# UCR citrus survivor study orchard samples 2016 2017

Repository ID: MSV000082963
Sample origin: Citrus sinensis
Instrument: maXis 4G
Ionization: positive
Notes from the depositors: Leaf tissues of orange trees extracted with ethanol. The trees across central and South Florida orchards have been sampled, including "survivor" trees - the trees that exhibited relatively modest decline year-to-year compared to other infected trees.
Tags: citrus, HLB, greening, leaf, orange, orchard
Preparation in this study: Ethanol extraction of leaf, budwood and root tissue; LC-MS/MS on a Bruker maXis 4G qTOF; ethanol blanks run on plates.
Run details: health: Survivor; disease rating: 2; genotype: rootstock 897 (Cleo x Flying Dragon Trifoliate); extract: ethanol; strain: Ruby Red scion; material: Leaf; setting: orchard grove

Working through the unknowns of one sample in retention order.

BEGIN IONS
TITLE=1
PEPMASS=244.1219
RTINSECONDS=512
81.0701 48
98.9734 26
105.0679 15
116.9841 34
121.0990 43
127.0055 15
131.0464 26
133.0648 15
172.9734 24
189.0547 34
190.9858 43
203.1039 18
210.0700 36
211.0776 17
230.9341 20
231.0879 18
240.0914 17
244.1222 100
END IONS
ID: Small ions: 81.0701 C6H9+.

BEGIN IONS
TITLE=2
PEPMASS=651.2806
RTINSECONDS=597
241.2108 5
443.1890 5
445.1967 6
471.2282 7
473.2036 8
499.2286 6 C35H31O3+
517.2191 12
529.2240 5
545.2062 6
563.2656 7 C34H35N4O4+ (loss of C3H4O3)
573.2479 28 C35H33N4O4+ (loss of C2H6O3)
574.2501 16 C32H36N3O7+ (loss of C5H3N)
601.2515 13
602.2620 7
623.3057 6
633.2648 30 C37H37N4O6+ (loss of H2O)
634.2804 13
651.2794 100 precursor
END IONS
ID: Ion formula probably C37H39N4O7+.

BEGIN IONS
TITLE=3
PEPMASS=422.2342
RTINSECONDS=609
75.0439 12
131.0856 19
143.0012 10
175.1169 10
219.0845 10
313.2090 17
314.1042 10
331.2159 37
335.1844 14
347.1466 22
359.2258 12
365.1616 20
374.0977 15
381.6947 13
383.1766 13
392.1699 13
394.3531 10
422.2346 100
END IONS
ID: Small ions: 131.0856 C10H11+, 75.0439 C3H7O2+.

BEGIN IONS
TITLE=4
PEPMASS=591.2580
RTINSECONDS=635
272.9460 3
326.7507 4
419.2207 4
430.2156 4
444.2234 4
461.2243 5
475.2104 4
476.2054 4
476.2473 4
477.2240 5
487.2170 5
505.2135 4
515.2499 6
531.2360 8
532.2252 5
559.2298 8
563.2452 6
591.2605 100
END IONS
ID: Losses from the precursor: CH4O to 559.2298, C2H4O2 to 531.2360.

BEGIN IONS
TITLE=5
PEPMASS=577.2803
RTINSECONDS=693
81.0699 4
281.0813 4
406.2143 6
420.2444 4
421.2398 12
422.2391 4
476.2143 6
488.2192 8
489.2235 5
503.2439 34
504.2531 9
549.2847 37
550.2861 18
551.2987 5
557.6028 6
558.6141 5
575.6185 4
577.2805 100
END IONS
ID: Losses from the precursor: CO to 549.2847. Small ions: 81.0699 C6H9+.

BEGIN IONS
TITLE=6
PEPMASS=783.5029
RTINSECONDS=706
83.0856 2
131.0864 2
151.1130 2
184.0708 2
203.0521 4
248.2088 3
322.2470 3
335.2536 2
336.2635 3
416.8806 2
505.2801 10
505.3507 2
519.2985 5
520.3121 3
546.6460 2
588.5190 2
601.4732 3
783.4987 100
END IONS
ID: Small ions: 151.1130 C10H15O+, 131.0864 C10H11+, 83.0856 C6H11+.
